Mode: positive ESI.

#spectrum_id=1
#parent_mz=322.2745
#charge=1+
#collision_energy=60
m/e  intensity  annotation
55.0552  100  C4H7+
67.0552  79  C5H7+
81.0706  48  C6H9+
58.0296  41  C2H4NO+
69.0708  38  C5H9+
291.2326  38  C19H31O2+ (CH5N lost)
95.0864  34  C7H11+
93.0704  33  C7H9+
105.0699  26  C8H9+
109.0651  24  C7H9O+
71.0862  22  C5H11+
109.1022  21  C8H13+
111.0179  20
79.0551  20  C6H7+
Annotation: C20H36NO2+; most likely C20H35NO2 as [M+H]+. No structure assigned. Eluted at 9.7 min.
Ranked candidates for C20H35NO2 [M+H]+: 0.11 CCCCCc1cc(C)c(CCCCCCCCC(=O)NC)o1 (in silico); 0.89 other

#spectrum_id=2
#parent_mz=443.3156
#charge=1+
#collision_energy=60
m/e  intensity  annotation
151.0757  100  C9H11O2+
67.0551  58  C5H7+
95.0862  54  C7H11+
81.0706  41  C6H9+
55.0551  36  C4H7+
91.0549  29  C7H7+
191.1069  27  C12H15O2+
105.0704  27  C8H9+
93.0705  27  C7H9+
107.0860  25  C8H11+
79.0549  24  C6H7+
109.1016  19  C8H13+
123.0807  12  C8H11O+
95.0500  12  C6H7O+
Annotation: C28H43O4+; most likely C28H42O4 as [M+H]+. No structure assigned. Eluted at 10.0 min.

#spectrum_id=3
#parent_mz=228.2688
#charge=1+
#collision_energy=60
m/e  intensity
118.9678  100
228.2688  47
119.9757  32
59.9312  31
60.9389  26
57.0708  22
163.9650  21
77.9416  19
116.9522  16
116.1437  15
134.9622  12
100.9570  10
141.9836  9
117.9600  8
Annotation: Best ion formula, uncertain: C15H34N+. Much of the strong signal is not assigned to this ion. Eluted at 10.4 min.

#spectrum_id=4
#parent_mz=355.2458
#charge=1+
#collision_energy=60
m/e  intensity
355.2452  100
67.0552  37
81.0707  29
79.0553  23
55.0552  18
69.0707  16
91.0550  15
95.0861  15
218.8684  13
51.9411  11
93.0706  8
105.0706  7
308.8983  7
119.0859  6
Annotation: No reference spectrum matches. Formula: undetermined. Small ions: 119.0859 C9H11+, 105.0706 C8H9+, 95.0861 C7H11+, 93.0706 C7H9+, 91.0550 C7H7+, 81.0707 C6H9+, 69.0707 C5H9+. Often a marker: 91.0550 (benzyl or tropylium); isomers are possible. Eluted at 10.0 min.

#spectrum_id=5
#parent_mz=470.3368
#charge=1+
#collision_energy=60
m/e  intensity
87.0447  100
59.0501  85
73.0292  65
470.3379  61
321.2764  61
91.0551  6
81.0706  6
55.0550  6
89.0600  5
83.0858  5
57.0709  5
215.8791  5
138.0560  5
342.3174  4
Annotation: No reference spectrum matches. Formula: undetermined. Small ions: 91.0551 C7H7+, 89.0600 C4H9O2+, 87.0447 C4H7O2+, 81.0706 C6H9+, 73.0292 C3H5O2+, 55.0550 C4H7+. Eluted at 10.1 min.

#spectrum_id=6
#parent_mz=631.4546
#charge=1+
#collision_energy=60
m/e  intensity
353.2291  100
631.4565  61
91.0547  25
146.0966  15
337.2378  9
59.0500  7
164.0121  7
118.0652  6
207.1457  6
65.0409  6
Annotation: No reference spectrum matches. Formula: undetermined. Small ions: 91.0547 C7H7+, 59.0500 C3H7O+. Often a marker: 91.0547 (benzyl or tropylium); isomers are possible. Eluted at 9.8 min.

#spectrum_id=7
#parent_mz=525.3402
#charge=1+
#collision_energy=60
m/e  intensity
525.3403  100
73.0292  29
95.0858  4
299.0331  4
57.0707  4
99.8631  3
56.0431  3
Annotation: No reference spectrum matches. Candidate ion formulas, none certain: C27H50NaO8+, score 0.45. Small ions: 95.0858 C7H11+, 73.0292 C3H5O2+, 57.0707 C4H9+. Eluted at 9.7 min.

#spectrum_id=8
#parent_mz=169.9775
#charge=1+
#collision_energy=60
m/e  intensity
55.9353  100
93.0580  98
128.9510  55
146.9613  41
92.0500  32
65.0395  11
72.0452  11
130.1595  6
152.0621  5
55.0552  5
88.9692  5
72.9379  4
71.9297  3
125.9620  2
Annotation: Reads as inorganic or metal-containing ion. Eluted at 10.2 min.

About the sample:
Mass spectrometer: Thermo Q Exactive Orbitrap
Run details: run type: pooled QC; duration: 2 weeks; material: Feces; chromatography: Reversed phase; ACQUITY UPLC HSS T3 (100 x 2.1mm, 1.8um)
Dataset: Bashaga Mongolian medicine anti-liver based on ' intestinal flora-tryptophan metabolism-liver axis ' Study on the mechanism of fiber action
